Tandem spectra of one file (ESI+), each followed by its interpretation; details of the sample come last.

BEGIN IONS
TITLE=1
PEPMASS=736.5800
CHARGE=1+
124.9999 3
184.0736 100 C5H15NO4P+
185.0771 25
186.0779 10
END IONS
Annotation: A weak lead: PC O-32:0;O, C40H82NO8P, [M+H]+. Confidence 0.83. RT 20.3 min.

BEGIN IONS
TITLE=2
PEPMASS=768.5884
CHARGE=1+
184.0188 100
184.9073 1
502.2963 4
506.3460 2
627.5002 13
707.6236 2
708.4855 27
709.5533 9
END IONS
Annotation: Ion formula probably C44H83NO7P+. Some main peaks are unassigned, so the spectrum may be mixed. RT 20.3 min.

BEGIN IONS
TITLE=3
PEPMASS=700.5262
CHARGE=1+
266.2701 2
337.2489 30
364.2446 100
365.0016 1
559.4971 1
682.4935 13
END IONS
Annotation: Ion formula probably C39H75NO7P+. This scan alone may not settle the call. RT 20.5 min.

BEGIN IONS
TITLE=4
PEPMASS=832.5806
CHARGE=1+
146.9820 40 C2H5NaO4P+
203.1805 1
341.3051 8 C21H41O3+
469.2670 1
489.2380 4
506.3569 1
526.3334 1
627.5352 15
649.5179 100
773.5103 18 C43H75NaO8P+
832.5815 5 precursor
END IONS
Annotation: A weak lead: PC 38:4, C46H84NO8P, [M+Na]+. Confidence 0.50. RT 20.8 min.

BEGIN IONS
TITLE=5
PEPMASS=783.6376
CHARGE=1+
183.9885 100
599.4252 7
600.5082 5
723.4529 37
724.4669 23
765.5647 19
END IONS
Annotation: Ion formula probably C45H88N2O6P+. This scan alone may not settle the call. RT 20.8 min.

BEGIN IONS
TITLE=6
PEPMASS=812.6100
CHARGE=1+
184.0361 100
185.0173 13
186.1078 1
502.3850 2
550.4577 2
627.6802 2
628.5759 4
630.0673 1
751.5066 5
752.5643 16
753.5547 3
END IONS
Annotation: Ion formula probably C46H85NO8P+. The selected precursor is its M+2 isotope peak. Confidence 0.72. RT 21.0 min.

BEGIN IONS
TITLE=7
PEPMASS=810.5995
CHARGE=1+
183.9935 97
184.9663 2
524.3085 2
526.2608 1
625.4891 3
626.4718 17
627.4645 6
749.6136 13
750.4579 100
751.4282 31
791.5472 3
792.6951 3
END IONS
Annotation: Composition C46H85NO8P+; not identified further. This scan alone may not settle the call. Some main peaks are unassigned, so the spectrum may be mixed. RT 21.1 min.

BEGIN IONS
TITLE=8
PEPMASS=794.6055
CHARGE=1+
184.0373 79 C4H11NO5P+
184.7793 1
480.3311 4
554.4040 11
614.5859 2
652.8911 4
653.5170 100 C38H72NO5P+•
734.7275 1
END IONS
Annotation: A weak lead: PC O-38:5, C46H84NO7P, [M+H]+. Confidence 0.59. RT 21.1 min.

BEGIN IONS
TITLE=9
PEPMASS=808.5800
146.9820 57 C2H5NaO4P+
184.0736 33
465.2374 4
469.2696 1
502.3296 1
506.3623 1
524.3104 1
603.5353 32 C39H71O4+
625.5172 100
749.5096 57 C41H75NaO8P+
808.5839 32 precursor
END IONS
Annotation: Ion formula probably C44H84NNaO8P+. Confidence 0.64. RT 21.1 min.

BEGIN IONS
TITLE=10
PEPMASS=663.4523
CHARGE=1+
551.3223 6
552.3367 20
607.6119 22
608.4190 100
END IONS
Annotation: Composition C42H64O4P+; not identified further. This scan alone may not settle the call. RT 21.2 min.

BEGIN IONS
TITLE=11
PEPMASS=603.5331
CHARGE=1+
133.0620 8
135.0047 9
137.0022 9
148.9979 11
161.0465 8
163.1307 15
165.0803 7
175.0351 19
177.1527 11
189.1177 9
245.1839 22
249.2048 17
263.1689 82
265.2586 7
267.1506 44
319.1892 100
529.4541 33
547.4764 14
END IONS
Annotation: Ion formula probably C39H71O4+. This scan alone may not settle the call. Some main peaks are unassigned, so the spectrum may be mixed. RT 21.3 min.

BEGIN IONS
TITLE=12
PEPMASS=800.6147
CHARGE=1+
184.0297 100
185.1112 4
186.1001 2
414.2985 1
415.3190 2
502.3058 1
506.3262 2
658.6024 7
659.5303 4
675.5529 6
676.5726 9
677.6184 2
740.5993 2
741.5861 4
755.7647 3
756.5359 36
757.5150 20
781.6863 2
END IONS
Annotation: Ion formula probably C45H87NO8P+. RT 21.5 min.

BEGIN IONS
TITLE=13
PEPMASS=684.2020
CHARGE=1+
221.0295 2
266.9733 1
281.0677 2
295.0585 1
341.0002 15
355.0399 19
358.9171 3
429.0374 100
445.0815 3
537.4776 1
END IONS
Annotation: Reads as siloxane background ion. This scan alone may not settle the call. Confidence 0.93. RT 21.6 min.

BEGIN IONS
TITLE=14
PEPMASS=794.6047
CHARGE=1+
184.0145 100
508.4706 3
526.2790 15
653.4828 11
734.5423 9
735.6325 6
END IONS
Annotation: Ion formula probably C46H85NO7P+. This scan alone may not settle the call. RT 21.6 min.

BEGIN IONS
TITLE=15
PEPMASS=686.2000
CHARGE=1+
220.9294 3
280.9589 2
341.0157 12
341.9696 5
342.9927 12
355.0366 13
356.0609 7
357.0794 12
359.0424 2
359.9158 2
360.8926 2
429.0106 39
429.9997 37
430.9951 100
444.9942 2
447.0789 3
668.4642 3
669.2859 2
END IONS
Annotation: Reads as siloxane background ion. This scan alone may not settle the call. Confidence 0.93. RT 21.7 min.

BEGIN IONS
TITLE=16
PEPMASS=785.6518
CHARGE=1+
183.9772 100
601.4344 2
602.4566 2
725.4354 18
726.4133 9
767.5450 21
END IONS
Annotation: Ion formula probably C45H90N2O6P+. Some main peaks are unassigned, so the spectrum may be mixed. RT 22.0 min.

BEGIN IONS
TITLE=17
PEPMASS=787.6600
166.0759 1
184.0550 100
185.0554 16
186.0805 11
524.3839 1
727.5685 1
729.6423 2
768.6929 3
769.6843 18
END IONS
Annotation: Ion formula probably C45H90N2O6P+. The selected precursor is its M+2 isotope peak. RT 22.0 min.

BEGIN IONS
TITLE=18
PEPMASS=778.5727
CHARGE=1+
183.9115 1
294.2399 3
361.2281 13
387.2198 45 C26H29NO2+•
390.2360 2
392.2216 100 C25H30NO3+
418.2267 59 C24H35O4P+•
506.4226 1
510.3202 1
576.5045 3
637.5157 7 C35H74O7P+
734.4854 2
748.9939 8
749.5950 6
756.2628 3
760.5137 19
766.4352 2
END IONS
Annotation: Composition C45H81NO7P+; not identified further. This scan alone may not settle the call. Confidence 0.95. RT 22.1 min.

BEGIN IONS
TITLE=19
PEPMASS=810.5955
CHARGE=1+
95.0853 2
97.1009 1
109.1012 1
121.1016 1
124.9996 2
146.9819 100 C2H5NaO4P+
184.0735 31
265.2528 3
267.2695 1
467.2541 5 C23H41NaO6P+
469.2669 2
504.3442 2
526.3284 1
605.5513 53 C39H73O4+
626.5754 2
627.5327 72 C39H72NaO4+
751.5249 22 C41H77NaO8P+
810.5997 8 precursor
END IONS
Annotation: Ion formula probably C44H86NNaO8P+. This scan alone may not settle the call. Confidence 0.86. RT 22.1 min.

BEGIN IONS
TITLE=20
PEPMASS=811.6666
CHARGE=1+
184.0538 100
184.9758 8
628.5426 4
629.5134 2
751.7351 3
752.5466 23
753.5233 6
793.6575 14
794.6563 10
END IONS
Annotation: Ion formula probably C47H92N2O6P+. This scan alone may not settle the call. RT 22.2 min.

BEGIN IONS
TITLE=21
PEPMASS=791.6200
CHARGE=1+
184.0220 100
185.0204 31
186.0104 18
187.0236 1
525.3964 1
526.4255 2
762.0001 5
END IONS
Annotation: Ion formula probably C47H84NO8+. RT 22.2 min.

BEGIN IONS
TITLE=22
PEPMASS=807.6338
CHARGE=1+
146.9820 11 C2H5NaO4P+
184.0736 1
584.5776 3
602.5880 3
624.5697 100
748.5630 32 C42H80NNaO6P+
807.6371 2 precursor
END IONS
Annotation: A weak lead: SM 40:2;O2, C45H89N2O6P, [M+Na]+. Confidence 0.51. RT 22.4 min.

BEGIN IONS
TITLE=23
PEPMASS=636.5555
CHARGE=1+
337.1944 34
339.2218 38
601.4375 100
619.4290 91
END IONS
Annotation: Composition C39H74NO5+; not identified further. This scan alone may not settle the call. Some main peaks are unassigned, so the spectrum may be mixed. RT 22.4 min.

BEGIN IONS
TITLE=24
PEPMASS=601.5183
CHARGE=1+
93.0698 6 C7H9+
95.0855 27 C7H11+
97.1011 9 C7H13+
107.0856 6 C8H11+
109.1013 20 C8H13+
121.1013 15 C9H13+
123.1171 12 C9H15+
133.1015 4 C10H13+
135.1172 13 C10H15+
137.1328 7 C10H17+
149.1328 9 C11H17+
163.1485 5 C12H19+
245.2271 5 C18H29+
263.2375 15 C18H31O+
265.2531 8 C18H33O+
527.4836 13 C36H63O2+
545.4941 17 C36H65O3+
601.5201 100 precursor
END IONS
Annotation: Ion formula probably C39H69O4+. Confidence 0.85. RT 22.5 min.

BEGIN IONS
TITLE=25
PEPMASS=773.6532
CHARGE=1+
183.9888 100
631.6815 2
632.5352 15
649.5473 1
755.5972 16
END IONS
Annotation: A weak lead: SM 39:1;O2, C44H89N2O6P, [M+H]+. This scan alone may not settle the call. Confidence 0.67. RT 22.5 min.

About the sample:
Species: Homo sapiens
Acquired on: LTQ Velos ETD
Method: LC-MS/MS lipidomics, positive mode
Clinical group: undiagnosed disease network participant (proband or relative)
Material: blood plasma
Data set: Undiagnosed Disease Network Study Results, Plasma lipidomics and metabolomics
